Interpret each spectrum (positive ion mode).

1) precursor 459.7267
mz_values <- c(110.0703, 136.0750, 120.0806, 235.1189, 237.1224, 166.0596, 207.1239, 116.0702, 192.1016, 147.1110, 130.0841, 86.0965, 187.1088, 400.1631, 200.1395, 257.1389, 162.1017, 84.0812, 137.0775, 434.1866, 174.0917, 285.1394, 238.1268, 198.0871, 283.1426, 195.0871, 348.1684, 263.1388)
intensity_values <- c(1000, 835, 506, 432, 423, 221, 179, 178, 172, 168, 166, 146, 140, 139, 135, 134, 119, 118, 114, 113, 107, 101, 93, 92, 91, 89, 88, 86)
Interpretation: Fragments with one fitting formula: 162.1017 C9H12N3+, 120.0806 C8H10N+, 116.0702 C5H10NO2+, 110.0703 C5H8N3+, 86.0965 C5H12N+, 84.0812 C5H10N+. No confident formula. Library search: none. RT = 203 s

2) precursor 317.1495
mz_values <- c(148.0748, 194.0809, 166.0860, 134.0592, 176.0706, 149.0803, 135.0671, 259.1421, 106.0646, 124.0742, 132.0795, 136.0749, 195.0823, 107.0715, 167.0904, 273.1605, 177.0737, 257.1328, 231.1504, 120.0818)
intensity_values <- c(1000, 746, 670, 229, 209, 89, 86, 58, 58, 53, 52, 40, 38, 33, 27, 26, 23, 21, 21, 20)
assignment <- c("C9H10NO+", "C10H12NO3+", "C9H12NO2+", "C8H8NO+", "C10H10NO2+", NA, NA, "C15H19N2O2+ (loss of C2H2O2)", "C7H8N+", NA, "C9H10N+", "C8H10NO+", NA, NA, NA, NA, NA, NA, NA, NA)
Interpretation: Likely formula C17H20N2O4 ([M+H]+, ion C17H21N2O4+). (p = 0.86). RT = 228 s.
Possible structures for C17H20N2O4 [M+H]+ (probability): Cc1c(C=O)[nH]c(Cc2[nH]c(C=O)c(C)c2CCC(=O)O)c1C (in silico): 13%; Cc1c(C=O)[nH]c(Cc2[nH]c(C=O)c(CCC(=O)O)c2C)c1C (in silico): 3%; none of these: 84%

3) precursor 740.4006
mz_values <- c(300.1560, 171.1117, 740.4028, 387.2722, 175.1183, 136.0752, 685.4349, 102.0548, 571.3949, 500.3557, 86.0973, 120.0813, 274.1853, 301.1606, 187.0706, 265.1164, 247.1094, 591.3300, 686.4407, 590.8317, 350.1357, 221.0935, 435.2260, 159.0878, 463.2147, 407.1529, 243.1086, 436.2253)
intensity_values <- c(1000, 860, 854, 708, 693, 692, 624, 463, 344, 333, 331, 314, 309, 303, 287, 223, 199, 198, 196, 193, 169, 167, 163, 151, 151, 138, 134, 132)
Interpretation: Fragments with one fitting formula: 120.0813 C8H10N+, 102.0548 C4H8NO2+. No confident formula. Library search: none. RT = 225 s

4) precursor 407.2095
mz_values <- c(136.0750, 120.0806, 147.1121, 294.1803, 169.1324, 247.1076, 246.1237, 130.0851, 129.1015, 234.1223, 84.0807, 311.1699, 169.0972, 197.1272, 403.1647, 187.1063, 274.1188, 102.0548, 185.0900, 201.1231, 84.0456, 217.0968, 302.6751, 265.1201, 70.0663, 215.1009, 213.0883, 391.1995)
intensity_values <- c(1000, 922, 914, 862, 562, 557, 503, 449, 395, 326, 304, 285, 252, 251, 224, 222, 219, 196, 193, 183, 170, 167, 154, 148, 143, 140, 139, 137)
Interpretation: Fragments with one fitting formula: 147.1121 C6H15N2O2+, 120.0806 C8H10N+, 102.0548 C4H8NO2+, 84.0807 C5H10N+. No confident formula. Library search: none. RT = 175 s

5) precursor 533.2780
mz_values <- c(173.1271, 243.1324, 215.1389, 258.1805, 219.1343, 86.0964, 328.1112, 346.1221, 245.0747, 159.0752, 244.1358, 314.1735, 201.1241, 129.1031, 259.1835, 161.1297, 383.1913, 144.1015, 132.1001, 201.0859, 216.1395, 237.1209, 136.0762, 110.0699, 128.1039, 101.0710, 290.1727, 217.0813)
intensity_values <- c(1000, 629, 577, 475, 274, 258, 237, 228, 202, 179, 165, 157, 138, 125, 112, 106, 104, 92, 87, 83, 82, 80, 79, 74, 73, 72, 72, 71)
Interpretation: Fragments with one fitting formula: 159.0752 C6H11N2O3+, 101.0710 C4H9N2O+, 86.0964 C5H12N+. No confident formula. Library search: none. RT = 180 s

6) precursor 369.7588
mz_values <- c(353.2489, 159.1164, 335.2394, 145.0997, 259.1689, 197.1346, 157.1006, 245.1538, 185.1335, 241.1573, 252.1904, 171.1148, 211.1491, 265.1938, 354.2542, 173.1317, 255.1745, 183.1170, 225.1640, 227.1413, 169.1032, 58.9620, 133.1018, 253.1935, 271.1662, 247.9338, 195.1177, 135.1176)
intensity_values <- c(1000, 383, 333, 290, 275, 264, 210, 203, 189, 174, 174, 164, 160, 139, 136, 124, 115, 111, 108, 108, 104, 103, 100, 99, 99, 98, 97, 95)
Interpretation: Fragments with one fitting formula: 159.1164 C12H15+, 157.1006 C12H13+. No confident formula. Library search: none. RT = 268 s

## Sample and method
Sample origin: Mus musculus
Mass spectrometer: impact
Method: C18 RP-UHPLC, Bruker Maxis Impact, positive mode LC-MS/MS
